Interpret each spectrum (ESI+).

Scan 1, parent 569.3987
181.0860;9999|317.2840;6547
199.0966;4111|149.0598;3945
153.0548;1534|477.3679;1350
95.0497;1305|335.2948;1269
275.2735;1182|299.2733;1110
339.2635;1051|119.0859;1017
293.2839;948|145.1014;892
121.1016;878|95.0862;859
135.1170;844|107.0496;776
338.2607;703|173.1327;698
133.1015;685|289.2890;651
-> By mass alone: 173.1327 C13H17+, 153.0548 C8H9O3+, 145.1014 C11H13+, 135.1170 C10H15+, 133.1015 C10H13+, 121.1016 C9H13+, 119.0859 C9H11+, 107.0496 C7H7O+, 95.0862 C7H11+, 95.0497 C6H7O+. Candidate ion formulas, none certain: C31H57N2O5S+ 0.16. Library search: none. RT = 7.7 min

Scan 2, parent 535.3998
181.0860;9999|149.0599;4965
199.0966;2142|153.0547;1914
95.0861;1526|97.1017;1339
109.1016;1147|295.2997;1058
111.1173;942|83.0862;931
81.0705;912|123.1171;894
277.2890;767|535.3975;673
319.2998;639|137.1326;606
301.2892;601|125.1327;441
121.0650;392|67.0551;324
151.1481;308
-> Tentative composition C32H55O6+. RT = 8.4 min.
Peak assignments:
  m/z 81.0705 C6H9+
  m/z 83.0862 C6H11+
  m/z 95.0861 C7H11+
  m/z 97.1017 C7H13+
  m/z 109.1016 C8H13+
  m/z 111.1173 C8H15+
  m/z 123.1171 C9H15+
  m/z 125.1327 C9H17+
  m/z 137.1326 C10H17+
  m/z 149.0599 C9H9O2+
  m/z 153.0547 C8H9O3+
  m/z 181.0860 C10H13O3+
  m/z 199.0966 C10H15O4+
  m/z 277.2890 C20H37+
  m/z 295.2997 C20H39O+
  m/z 301.2892 C22H37+
  m/z 319.2998 C22H39O+
  m/z 535.3975 C32H55O6+ precursor

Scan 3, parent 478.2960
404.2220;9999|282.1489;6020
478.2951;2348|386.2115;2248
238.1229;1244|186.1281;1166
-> Tentative composition C30H40NO4+. RT = 6.0 min.
Peak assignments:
  m/z 186.1281 C13H16N+
  m/z 238.1229 C16H16NO+
  m/z 282.1489 C18H20NO2+
  m/z 404.2220 C26H30NO3+ (C4H10O lost)
  m/z 478.2951 C30H40NO4+ precursor

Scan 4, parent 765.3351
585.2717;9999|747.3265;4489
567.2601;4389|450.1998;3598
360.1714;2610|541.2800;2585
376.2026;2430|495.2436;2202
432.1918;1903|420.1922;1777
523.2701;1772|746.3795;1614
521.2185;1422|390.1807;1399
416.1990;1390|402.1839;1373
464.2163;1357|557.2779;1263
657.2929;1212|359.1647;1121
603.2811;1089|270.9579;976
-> Likely formula C39H48N4O12 ([M+H]+, ion C39H49N4O12+). Class: Tetrapyrroles and derivatives. RT = 4.9 min.
Peak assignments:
  m/z 360.1714 C22H22N3O2+
  m/z 376.2026 C23H26N3O2+
  m/z 390.1807 C23H24N3O3+
  m/z 420.1922 C24H26N3O4+
  m/z 432.1918 C25H26N3O4+
  m/z 521.2185 C30H33O8+
  m/z 585.2717 C33H37N4O6+
  m/z 747.3265 C39H47N4O11+ (H2O lost)

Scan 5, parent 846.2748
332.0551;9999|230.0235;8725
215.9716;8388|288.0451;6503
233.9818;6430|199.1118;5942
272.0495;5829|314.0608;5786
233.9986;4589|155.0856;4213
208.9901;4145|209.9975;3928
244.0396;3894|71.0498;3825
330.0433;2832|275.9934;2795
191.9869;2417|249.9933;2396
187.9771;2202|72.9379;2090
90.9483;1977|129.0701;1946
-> Tentative composition C38H49NNaO19+. This ion alone may not settle the call. RT = 5.0 min.
Peak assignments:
  m/z 71.0498 C4H7O+
  m/z 129.0701 C10H9+
  m/z 155.0856 C12H11+
  m/z 199.1118 C14H15O+
  m/z 208.9901 C3H6NaO9+
  m/z 330.0433 C10H13NNaO10+
  m/z 332.0551 C19H10NO5+

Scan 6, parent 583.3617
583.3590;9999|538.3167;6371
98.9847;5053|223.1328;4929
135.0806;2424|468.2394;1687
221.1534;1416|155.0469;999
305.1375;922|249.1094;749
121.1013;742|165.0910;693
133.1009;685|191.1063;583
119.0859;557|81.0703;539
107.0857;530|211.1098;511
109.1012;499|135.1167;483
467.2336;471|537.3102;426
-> Tentative composition C33H52NaO7+. This ion alone may not settle the call. RT = 7.9 min.
Peak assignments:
  m/z 81.0703 C6H9+
  m/z 107.0857 C8H11+
  m/z 109.1012 C8H13+
  m/z 119.0859 C9H11+
  m/z 121.1013 C9H13+
  m/z 133.1009 C10H13+
  m/z 135.0806 C9H11O+
  m/z 135.1167 C10H15+
  m/z 155.0469 C9H8NaO+
  m/z 165.0910 C10H13O2+
  m/z 191.1063 C12H15O2+
  m/z 211.1098 C13H16NaO+
  m/z 221.1534 C14H21O2+
  m/z 223.1328 C13H19O3+
  m/z 249.1094 C12H18NaO4+
  m/z 583.3590 C33H52NaO7+ precursor

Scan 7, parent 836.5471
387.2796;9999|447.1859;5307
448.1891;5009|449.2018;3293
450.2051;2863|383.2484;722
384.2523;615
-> Tentative composition C42H74N7O10+. This ion alone may not settle the call. RT = 1.9 min.
Peak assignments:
  m/z 387.2796 C27H35N2+

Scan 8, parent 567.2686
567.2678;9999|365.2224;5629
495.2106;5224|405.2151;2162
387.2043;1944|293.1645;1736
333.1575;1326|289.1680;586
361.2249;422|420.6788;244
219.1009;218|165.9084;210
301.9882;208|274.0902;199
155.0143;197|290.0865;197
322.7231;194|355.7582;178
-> Neutral losses: C6H10O5 to 405.2151, C6H12O6 to 387.2043. Formula: undetermined. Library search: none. RT = 4.6 min

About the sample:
Source: Lobelia cardinalis
Mass spectrometer: Orbitrap Fusion
Material: stem
Setting: botanical garden, adult live plants
Data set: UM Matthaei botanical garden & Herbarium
Tags: Plant peptides
Accession: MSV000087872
